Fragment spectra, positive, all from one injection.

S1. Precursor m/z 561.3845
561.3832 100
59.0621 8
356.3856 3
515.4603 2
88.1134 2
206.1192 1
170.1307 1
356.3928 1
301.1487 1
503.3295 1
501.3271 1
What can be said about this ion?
Ion formula probably C32H54N2O4P+. This ion alone may not settle the call. Elutes at 5.1 min.

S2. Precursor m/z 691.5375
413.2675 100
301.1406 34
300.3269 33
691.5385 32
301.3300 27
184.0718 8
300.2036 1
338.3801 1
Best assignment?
Formula candidates: C37H76N2O7P+, score 0.09. Elutes at 4.9 min.

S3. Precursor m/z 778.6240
371.3166 100 C22H43O4+
391.2855 45 C24H39O4+
388.3434 44 C22H46NO4+
778.6174 22 C46H84NO8+ precursor
259.1896 10 C14H27O4+
149.0218 9
129.0526 6
241.1811 6
147.0653 4 C6H11O4+
167.0333 3
605.5565 3
279.1578 3
720.5543 2
284.3299 2
113.1307 1
111.0456 1
Best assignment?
Ion formula probably C46H84NO8+. This ion alone may not settle the call. Elutes at 4.2 min.

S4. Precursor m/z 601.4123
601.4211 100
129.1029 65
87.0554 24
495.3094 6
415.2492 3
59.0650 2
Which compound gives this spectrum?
Small ions: 129.1029 C6H13N2O+, 87.0554 C3H7N2O+. Elutes at 4.6 min.

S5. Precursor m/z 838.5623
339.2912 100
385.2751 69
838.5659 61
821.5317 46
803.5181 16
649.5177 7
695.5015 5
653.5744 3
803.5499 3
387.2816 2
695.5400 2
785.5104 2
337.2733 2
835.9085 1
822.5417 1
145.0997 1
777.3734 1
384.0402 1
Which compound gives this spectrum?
Mass differences fit NH3 to 821.5317. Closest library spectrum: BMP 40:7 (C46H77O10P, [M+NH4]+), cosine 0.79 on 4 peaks; too weak to name it. Elutes at 5.2 min.

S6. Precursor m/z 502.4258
502.4265 100 C32H56NO3+ precursor
484.4137 33 C32H54NO2+ loss of H2O
456.3820 12 C30H50NO2+ loss of C2H6O
338.3423 12 C22H44NO+
485.3533 8
149.0565 6
442.3761 6
359.2013 5
291.2418 4
485.3307 4
467.3578 4
165.0921 3
467.4030 3
485.4162 2
282.3117 2
247.2042 2 C17H27O+
312.3275 2 C20H42NO+
215.1121 2
442.3079 2
395.2059 2
232.1420 1
485.4581 1
467.2648 1
177.1135 1
121.0256 1
209.1054 1
313.2599 1
313.2799 1
88.1134 1
149.0730 1
500.8304 1
121.0707 1
111.0910 1
191.1034 1
133.0850 1
335.2585 1
What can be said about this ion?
Ion formula probably C32H56NO3+. A better scan would help confirm this. Elutes at 4.9 min.

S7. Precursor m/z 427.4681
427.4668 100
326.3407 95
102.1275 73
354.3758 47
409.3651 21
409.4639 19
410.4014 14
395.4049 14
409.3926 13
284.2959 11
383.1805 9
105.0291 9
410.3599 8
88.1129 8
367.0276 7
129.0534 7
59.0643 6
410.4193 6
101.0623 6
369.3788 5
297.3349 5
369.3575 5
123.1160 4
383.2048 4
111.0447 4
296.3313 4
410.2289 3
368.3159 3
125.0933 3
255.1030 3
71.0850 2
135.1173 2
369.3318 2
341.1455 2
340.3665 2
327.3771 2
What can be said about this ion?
Small ions: 102.1275 C6H16N+, 88.1129 C5H14N+. Elutes at 4.8 min.

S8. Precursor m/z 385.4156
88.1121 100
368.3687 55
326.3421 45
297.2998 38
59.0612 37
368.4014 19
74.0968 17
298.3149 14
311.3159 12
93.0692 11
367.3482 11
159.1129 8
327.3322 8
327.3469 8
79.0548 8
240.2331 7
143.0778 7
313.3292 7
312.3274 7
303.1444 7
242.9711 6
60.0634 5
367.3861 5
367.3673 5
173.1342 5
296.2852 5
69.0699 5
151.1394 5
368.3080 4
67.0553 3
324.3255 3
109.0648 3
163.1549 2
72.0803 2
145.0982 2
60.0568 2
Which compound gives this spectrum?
Mass differences fit C3H9N to 326.3421. Small ions: 93.0692 C7H9+, 88.1121 C5H14N+, 79.0548 C6H7+, 74.0968 C4H12N+, 59.0612 C2H7N2+. Elutes at 4.7 min.

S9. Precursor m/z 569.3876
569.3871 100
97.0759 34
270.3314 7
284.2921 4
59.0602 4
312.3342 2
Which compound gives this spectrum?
Small ions: 97.0759 C5H9N2+, 59.0602 C2H7N2+. Elutes at 4.6 min.

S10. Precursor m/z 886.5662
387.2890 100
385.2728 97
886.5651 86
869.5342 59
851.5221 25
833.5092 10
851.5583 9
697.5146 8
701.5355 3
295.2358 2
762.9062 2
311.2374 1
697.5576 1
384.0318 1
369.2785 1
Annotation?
Mass differences fit NH3 to 869.5342, H2O + NH3 to 851.5221. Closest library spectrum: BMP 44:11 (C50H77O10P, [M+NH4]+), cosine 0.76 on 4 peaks; too weak to name it. Elutes at 5.0 min.

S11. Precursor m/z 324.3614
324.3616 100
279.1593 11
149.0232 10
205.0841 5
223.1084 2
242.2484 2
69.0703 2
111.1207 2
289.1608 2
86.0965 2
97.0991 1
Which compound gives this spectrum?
Small ions: 86.0965 C5H12N+, 69.0703 C5H9+. Elutes at 4.3 min.

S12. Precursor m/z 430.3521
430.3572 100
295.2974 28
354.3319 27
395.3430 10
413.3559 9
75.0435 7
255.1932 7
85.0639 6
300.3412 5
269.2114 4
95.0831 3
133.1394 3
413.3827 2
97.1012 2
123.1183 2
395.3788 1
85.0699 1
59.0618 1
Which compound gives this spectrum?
Small ions: 97.1012 C7H13+, 75.0435 C3H7O2+. Elutes at 4.9 min.

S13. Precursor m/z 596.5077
284.3315 100 C19H42N+
285.3375 36
579.4924 22
270.3196 6
133.0842 4
221.1321 3
341.3256 3
579.4678 2
285.1707 2
Best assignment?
Ion formula probably C32H70NO8+. A better scan would help confirm this. Elutes at 4.4 min.

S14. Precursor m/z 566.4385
369.3524 100 C27H45+
566.4437 35 C33H60NO6+ precursor
284.3302 12 C19H42N+
286.3364 3
161.1334 3
285.3353 2
147.1162 2
243.2056 1
175.1484 1
259.2408 1
247.2383 1
135.1174 1
215.1787 1
Best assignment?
Ion formula probably C33H60NO6+. Elutes at 4.1 min.
Chance of each structure for C33H56O6 [M+NH4]+: cholesteryl galactoside, CC(C)CCCC(C)C1CCC2C3CC=C4CC(OC5OC(CO)C(O)C(O)C5O)CCC4(C)C3CCC12C (46%); something else (54%)

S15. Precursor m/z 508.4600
491.4316 100 C28H59O6+ loss of NH3
508.4594 70 C28H62NO6+ precursor
367.2792 6
239.1378 6
133.0834 5
118.0954 5
177.1124 4
89.0578 4
118.1130 2
133.0889 1
What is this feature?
Tentatively 2-[2-[2-[2-(2-octadecoxyethoxy)ethoxy]ethoxy]ethoxy]ethanol, CCCCCCCCCCCCCCCCCCOCCOCCOCCOCCOCCO or a related isomer (C28H58O6, [M+NH4]+). Likely class: Organooxygen compounds. Elutes at 4.5 min.
Chance of each structure for C28H58O6 [M+NH4]+: 2-[2-[2-[2-(2-octadecoxyethoxy)ethoxy]ethoxy]ethoxy]ethanol, CCCCCCCCCCCCCCCCCCOCCOCCOCCOCCOCCO (53%); CC(C)CCCCCCCCCCCCCCCOCCOCCOCCOCCOCCO (3%); something else (44%)

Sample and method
Organism or sample type: Mus musculus
Material: dorsal root ganglia
Strain: C57BL/6
Treatment: high-fat diet plus streptozotocin
Time: 16 weeks of age
Dataset: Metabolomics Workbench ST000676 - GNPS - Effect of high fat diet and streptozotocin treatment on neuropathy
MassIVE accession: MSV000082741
